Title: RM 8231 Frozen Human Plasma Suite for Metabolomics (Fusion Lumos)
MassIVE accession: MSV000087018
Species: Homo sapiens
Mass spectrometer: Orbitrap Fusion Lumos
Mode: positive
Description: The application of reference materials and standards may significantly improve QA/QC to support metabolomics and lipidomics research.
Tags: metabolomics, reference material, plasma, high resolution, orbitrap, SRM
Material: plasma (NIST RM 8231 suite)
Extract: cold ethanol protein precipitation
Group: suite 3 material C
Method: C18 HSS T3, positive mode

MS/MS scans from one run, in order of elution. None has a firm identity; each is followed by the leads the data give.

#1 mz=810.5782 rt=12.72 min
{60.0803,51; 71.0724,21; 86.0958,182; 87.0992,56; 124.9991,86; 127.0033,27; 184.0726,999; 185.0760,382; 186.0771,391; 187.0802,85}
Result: By mass alone: 86.0958 C5H12N+, 60.0803 C3H10N+.

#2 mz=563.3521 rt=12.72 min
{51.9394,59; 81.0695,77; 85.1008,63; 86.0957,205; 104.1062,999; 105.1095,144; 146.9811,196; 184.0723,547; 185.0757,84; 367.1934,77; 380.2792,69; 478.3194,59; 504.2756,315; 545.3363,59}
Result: By mass alone: 104.1062 C5H14NO+, 86.0957 C5H12N+, 85.1008 C6H13+, 81.0695 C6H9+.

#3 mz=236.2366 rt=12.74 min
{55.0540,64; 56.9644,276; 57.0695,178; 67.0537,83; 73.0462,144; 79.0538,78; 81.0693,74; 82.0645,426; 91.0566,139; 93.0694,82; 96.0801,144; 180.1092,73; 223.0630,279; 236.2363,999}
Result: Ion formula probably C16H30N+. The call may need more than this one scan. Confidence 0.83.
Peak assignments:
- 55.0540 = C4H7+ (C12H23N lost)
- 57.0695 = C4H9+ (C12H21N lost)
- 67.0537 = C5H7+ (C11H23N lost)
- 79.0538 = C6H7+ (C10H23N lost)
- 81.0693 = C6H9+ (C10H21N lost)
- 82.0645 = C5H8N+ (C11H22 lost)
- 93.0694 = C7H9+ (C9H21N lost)
- 96.0801 = C6H10N+ (C10H20 lost)
- 236.2363 = C16H30N+ precursor

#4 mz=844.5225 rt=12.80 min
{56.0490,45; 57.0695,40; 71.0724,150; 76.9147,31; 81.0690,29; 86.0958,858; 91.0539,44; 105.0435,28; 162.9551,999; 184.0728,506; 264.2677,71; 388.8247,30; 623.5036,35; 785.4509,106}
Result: Ion formula probably C46H80KNO8P+. This ion alone may not settle the call. Confidence 0.54.
Peak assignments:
- 56.0490 = C3H6N+
- 57.0695 = C4H9+
- 86.0958 = C5H12N+
- 91.0539 = C7H7+
- 162.9551 = C2H5KO4P+
- 264.2677 = C18H34N+

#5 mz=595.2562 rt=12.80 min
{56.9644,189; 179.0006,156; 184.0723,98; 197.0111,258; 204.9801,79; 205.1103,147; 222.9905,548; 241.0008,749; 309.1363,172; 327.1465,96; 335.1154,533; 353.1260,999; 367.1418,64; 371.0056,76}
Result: Candidate ion formulas, none certain: C31H39N4O6S+, score 0.09.

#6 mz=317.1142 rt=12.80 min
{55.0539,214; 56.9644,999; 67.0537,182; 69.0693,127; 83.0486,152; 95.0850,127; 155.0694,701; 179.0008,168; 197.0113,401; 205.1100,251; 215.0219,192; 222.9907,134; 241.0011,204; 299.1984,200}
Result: Ion formula probably C16H22KO4+. This ion alone may not settle the call.

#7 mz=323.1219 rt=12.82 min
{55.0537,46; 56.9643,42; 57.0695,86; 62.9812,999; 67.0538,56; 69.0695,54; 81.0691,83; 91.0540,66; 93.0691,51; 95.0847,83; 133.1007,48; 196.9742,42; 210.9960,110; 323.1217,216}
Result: By mass alone: 95.0847 C7H11+, 93.0691 C7H9+, 91.0540 C7H7+, 81.0691 C6H9+, 69.0695 C5H9+, 67.0538 C5H7+, 57.0695 C4H9+.

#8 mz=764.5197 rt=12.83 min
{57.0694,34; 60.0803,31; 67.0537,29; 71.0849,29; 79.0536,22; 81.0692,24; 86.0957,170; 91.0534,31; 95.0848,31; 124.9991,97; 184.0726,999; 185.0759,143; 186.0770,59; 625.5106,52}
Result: Ion formula probably C43H75NO8P+. Class: Glycerophospholipids. Confidence 0.76.
Peak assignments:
- 86.0957 = C5H12N+
- 124.9991 = C2H6O4P+
- 184.0726 = C5H15NO4P+

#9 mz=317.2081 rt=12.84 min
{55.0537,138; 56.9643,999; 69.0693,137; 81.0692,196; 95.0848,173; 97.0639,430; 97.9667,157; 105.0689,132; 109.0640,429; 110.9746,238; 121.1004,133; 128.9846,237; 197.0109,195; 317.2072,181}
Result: Ion formula C18H30NaO3+; adduct and structure open. This ion alone may not settle the call. Confidence 0.97.
Peak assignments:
- 55.0537 = C4H7+
- 69.0693 = C5H9+
- 81.0692 = C6H9+
- 95.0848 = C7H11+
- 97.0639 = C6H9O+
- 105.0689 = C8H9+
- 109.0640 = C7H9O+
- 121.1004 = C9H13+ (C9H17NaO3 lost)
- 317.2072 = C18H30NaO3+ precursor

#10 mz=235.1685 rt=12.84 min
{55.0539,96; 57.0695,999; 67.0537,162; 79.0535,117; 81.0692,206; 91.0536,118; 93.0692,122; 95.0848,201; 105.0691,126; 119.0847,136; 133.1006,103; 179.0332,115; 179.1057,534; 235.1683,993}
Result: Tentatively 3,5-Ditert-butyl-4-hydroxybenzaldehyde, CC(C)(C)c1cc(C=O)cc(C(C)(C)C)c1O or a related isomer (C15H22O2, [M+H]+). Confidence 0.52.
Peak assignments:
- 55.0539 = C4H7+ (C11H16O2 lost)
- 57.0695 = C4H9+ (C11H14O2 lost)
- 67.0537 = C5H7+ (C10H16O2 lost)
- 79.0535 = C6H7+ (C9H16O2 lost)
- 81.0692 = C6H9+ (C9H14O2 lost)
- 91.0536 = C7H7+ (C8H16O2 lost)
- 93.0692 = C7H9+ (C8H14O2 lost)
- 95.0848 = C7H11+ (C8H12O2 lost)
- 105.0691 = C8H9+ (C7H14O2 lost)
- 119.0847 = C9H11+ (C6H12O2 lost)
- 133.1006 = C10H13+ (C5H10O2 lost)
- 179.1057 = C11H15O2+ (C4H8 lost)
- 235.1683 = C15H23O2+ precursor
Candidates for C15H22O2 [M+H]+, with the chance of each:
- 3,5-Ditert-butyl-4-hydroxybenzaldehyde, CC(C)(C)c1cc(C=O)cc(C(C)(C)C)c1O 0.26
- 3,5-Di-tert-butylsalicylaldehyde, CC(C)(C)c1cc(C=O)c(O)c(C(C)(C)C)c1 0.12
- none of these 0.62

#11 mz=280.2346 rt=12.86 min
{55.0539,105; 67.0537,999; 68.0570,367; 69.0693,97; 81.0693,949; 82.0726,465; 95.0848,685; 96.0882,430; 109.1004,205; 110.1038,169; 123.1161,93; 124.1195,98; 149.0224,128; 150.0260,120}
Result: Ion formula C18H31O2+; adduct and structure open. What was isolated is the M+1 isotope of that ion. Confidence 0.97.

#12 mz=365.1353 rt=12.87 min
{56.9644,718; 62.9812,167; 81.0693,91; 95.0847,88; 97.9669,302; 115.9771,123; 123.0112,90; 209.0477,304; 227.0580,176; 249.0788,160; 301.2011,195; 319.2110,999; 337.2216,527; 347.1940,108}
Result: Ion formula probably C20H22NaO5+. This scan alone may not settle the call. Some main peaks are unassigned, so the spectrum may be mixed.

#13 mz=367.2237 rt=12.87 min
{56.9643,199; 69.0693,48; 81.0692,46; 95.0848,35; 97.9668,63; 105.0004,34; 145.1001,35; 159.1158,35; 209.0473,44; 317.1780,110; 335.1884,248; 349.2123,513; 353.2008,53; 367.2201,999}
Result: Ion formula probably C22H32NaO3+. This scan alone may not settle the call.

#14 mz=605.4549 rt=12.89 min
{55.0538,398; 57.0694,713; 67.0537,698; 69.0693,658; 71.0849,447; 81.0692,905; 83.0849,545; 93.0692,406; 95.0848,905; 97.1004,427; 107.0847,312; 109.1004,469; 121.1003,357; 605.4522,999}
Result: By mass alone: 121.1003 C9H13+, 109.1004 C8H13+, 107.0847 C8H11+, 97.1004 C7H13+, 95.0848 C7H11+, 93.0692 C7H9+, 83.0849 C6H11+, 81.0692 C6H9+, 71.0849 C5H11+, 69.0693 C5H9+, 67.0537 C5H7+, 57.0694 C4H9+, 55.0538 C4H7+.

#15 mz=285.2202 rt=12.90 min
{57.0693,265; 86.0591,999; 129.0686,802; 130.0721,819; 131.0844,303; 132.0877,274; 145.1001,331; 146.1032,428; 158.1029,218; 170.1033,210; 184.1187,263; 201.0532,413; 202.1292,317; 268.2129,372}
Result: Ion formula C20H29O+; adduct and structure open. This scan alone may not settle the call. Some main peaks are unassigned, so the spectrum may be mixed.

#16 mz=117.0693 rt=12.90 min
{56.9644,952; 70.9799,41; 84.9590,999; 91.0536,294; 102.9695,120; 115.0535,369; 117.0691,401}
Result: Ion formula probably C9H9+. The call may need more than this one scan. Some main peaks are unassigned, so the spectrum may be mixed.

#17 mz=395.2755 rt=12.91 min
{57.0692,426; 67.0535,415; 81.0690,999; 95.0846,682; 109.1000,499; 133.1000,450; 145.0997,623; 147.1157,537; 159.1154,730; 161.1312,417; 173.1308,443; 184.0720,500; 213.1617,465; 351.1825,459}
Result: By mass alone: 161.1312 C12H17+, 159.1154 C12H15+, 147.1157 C11H15+, 133.1000 C10H13+, 109.1000 C8H13+, 95.0846 C7H11+, 81.0690 C6H9+, 67.0535 C5H7+, 57.0692 C4H9+.

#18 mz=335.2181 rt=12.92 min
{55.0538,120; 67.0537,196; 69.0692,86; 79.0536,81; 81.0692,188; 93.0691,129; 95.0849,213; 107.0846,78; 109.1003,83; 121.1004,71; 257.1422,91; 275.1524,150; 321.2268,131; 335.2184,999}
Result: C18H32NaO4+; most likely C18H32O4 as [M+Na]+. No structure assigned. Confidence 0.73.
Peak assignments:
- 55.0538 = C4H7+
- 67.0537 = C5H7+
- 69.0692 = C5H9+
- 79.0536 = C6H7+
- 81.0692 = C6H9+
- 93.0691 = C7H9+
- 95.0849 = C7H11+
- 107.0846 = C8H11+
- 109.1003 = C8H13+
- 121.1004 = C9H13+
- 335.2184 = C18H32NaO4+ precursor

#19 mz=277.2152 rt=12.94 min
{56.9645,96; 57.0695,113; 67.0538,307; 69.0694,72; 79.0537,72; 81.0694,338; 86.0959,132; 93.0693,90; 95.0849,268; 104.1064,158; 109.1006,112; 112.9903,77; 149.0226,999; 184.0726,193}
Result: By mass alone: 109.1006 C8H13+, 95.0849 C7H11+, 93.0693 C7H9+, 86.0959 C5H12N+, 81.0694 C6H9+, 79.0537 C6H7+, 69.0694 C5H9+, 67.0538 C5H7+, 57.0695 C4H9+.

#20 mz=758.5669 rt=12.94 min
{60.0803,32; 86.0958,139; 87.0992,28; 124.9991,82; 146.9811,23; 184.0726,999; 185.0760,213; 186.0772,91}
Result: A weak lead: PC 34:2, C42H80NO8P, [M+H]+. Confidence 0.52.
Peak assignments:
- 86.0958 = C5H12N+
- 124.9991 = C2H6O4P+
- 184.0726 = C5H15NO4P+

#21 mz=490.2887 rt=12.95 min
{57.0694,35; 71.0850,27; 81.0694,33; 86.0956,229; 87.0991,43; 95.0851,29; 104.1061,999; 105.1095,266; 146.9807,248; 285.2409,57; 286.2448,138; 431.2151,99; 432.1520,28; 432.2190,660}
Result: A weak lead: LPC 14:0, C22H46NO7P, [M+Na]+. Confidence 0.65.
Peak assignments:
- 86.0956 = C5H12N+
- 104.1061 = C5H14NO+
- 146.9807 = C2H5NaO4P+
- 285.2409 = C17H33O3+
- 431.2151 = C19H37NaO7P+ (C3H9N lost)

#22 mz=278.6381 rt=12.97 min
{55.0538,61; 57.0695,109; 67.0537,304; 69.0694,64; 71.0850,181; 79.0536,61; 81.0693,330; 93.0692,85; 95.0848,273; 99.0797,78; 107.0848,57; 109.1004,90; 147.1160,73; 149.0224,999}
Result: By mass alone: 71.0850 C5H11+, 69.0694 C5H9+, 67.0537 C5H7+, 57.0695 C4H9+, 55.0538 C4H7+.

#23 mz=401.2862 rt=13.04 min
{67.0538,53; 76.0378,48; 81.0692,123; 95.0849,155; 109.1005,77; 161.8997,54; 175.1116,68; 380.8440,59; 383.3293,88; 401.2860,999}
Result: Tentatively isoleucylleucylarginine, CCC(C)C(N)C(=O)NC(CC(C)C)C(=O)NC(CCCN=C(N)N)C(=O)O or a related isomer (C18H36N6O4, [M+H]+). The call may need more than this one scan. Confidence 0.52.
Peak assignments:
- 67.0538 = C5H7+
- 81.0692 = C6H9+
- 95.0849 = C7H11+
- 109.1005 = C8H13+
- 175.1116 = C12H15O+
- 401.2860 = C18H37N6O4+ precursor

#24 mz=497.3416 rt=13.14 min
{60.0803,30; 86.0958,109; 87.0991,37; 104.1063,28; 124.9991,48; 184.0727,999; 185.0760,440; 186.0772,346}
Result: Ion formula C24H51NO7P+; adduct and structure open. Class: Glycerophospholipids. What was isolated is the M+1 isotope of that ion. Confidence 0.98.

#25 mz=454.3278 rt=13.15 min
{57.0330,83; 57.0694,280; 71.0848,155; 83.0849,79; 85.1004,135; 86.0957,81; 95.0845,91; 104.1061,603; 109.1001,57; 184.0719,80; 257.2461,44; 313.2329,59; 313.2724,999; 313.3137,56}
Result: Ion formula probably C22H49NO6P+. Class: Glycerophospholipids. Confidence 0.87.
Peak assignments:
- 57.0330 = C3H5O+
- 57.0694 = C4H9+
- 71.0848 = C5H11+
- 83.0849 = C6H11+
- 85.1004 = C6H13+
- 86.0957 = C5H12N+
- 95.0845 = C7H11+
- 104.1061 = C5H14NO+
- 109.1001 = C8H13+
- 184.0719 = C5H15NO4P+
- 257.2461 = C16H33O2+ (C6H16NO4P lost)
- 313.2724 = C19H37O3+ (C3H12NO3P lost)

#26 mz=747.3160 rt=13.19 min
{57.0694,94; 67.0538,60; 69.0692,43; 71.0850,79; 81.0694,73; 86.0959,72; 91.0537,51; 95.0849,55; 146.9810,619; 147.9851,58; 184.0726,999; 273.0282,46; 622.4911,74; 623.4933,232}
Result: By mass alone: 95.0849 C7H11+, 91.0537 C7H7+, 86.0959 C5H12N+, 81.0694 C6H9+, 71.0850 C5H11+, 67.0538 C5H7+, 57.0694 C4H9+.

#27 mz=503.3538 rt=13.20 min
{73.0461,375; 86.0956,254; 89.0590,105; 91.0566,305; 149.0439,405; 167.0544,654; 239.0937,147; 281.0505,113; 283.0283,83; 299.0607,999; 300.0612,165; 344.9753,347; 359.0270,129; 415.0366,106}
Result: By mass alone: 149.0439 C5H9O5+, 89.0590 C4H9O2+, 86.0956 C5H12N+.

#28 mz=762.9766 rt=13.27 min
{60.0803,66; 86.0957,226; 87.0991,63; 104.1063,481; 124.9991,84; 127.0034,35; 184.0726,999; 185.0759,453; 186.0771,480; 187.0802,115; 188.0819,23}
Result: By mass alone: 104.1063 C5H14NO+, 86.0957 C5H12N+, 60.0803 C3H10N+.

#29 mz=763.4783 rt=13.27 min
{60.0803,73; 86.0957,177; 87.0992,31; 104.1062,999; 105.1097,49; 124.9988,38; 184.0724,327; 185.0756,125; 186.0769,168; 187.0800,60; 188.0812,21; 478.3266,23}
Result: By mass alone: 104.1062 C5H14NO+, 86.0957 C5H12N+, 60.0803 C3H10N+.
